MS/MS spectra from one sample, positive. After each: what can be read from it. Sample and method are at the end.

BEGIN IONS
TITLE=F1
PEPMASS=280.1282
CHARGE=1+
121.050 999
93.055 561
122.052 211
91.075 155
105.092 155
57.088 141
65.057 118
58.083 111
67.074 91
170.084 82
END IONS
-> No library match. Formula candidates: C13H18N3O4+, score 0.36. Low-mass fragments fit 105.092 C5H13O2+, 93.055 C3H9O3+, 91.075 C4H11O2+. Retention time: 1.8 min.

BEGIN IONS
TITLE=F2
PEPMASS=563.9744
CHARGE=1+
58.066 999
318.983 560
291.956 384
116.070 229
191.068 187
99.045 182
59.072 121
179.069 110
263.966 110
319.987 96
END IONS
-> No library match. Formula: undetermined. Low-mass fragments fit 116.070 C5H10NO2+, 99.045 C5H7O2+, 58.066 C3H8N+. Retention time: 2.0 min.

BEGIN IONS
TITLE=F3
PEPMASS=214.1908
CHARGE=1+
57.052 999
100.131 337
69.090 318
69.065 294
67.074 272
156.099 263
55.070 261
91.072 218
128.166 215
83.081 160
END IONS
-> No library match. Formula: undetermined. Retention time: 1.8 min.

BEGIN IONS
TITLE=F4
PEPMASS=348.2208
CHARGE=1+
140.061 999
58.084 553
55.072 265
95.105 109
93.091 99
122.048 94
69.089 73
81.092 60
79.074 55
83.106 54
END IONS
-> The ion is C17H34NO4S+. A better scan would help confirm this. Confidence 0.97. Retention time: 2.1 min.

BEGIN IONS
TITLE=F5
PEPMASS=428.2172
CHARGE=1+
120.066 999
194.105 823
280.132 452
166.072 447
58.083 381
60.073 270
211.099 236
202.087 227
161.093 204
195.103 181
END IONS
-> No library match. Formula candidates: C23H30N3O5+, score 0.27. Retention time: 1.9 min.

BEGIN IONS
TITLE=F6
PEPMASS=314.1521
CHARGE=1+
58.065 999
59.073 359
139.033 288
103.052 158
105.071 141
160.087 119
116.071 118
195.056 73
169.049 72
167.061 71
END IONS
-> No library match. Formula candidates: C14H24N3O3S+, score 0.27. Low-mass fragments fit 116.071 C5H10NO2+, 58.065 C3H8N+. Retention time: 2.1 min.

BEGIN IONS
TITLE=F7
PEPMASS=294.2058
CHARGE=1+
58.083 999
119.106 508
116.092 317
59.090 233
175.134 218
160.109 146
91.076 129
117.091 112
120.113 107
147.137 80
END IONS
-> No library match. Formula: undetermined. Low-mass fragments fit 147.137 C8H19O2+, 120.113 C4H14N3O+, 119.106 C6H15O2+, 91.076 C4H11O2+. Retention time: 2.0 min.

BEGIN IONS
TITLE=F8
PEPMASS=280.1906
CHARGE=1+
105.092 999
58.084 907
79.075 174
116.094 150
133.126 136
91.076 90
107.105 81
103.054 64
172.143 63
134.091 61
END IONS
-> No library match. Formula: undetermined. Low-mass fragments fit 103.054 C8H7+, 91.076 C4H11O2+. Retention time: 1.8 min.

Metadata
Source given for the study: Marine sponges, algae and tunicates
Study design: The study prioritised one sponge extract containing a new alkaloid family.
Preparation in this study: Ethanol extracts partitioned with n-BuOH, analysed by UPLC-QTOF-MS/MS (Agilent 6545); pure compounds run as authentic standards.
Sample: material: marine sponge n-BuOH extract; method: UPLC-QTOF MS/MS, Agilent 6545; extract: n-BuOH partition of EtOH extract
Project: Marine Specimens Lab
Repository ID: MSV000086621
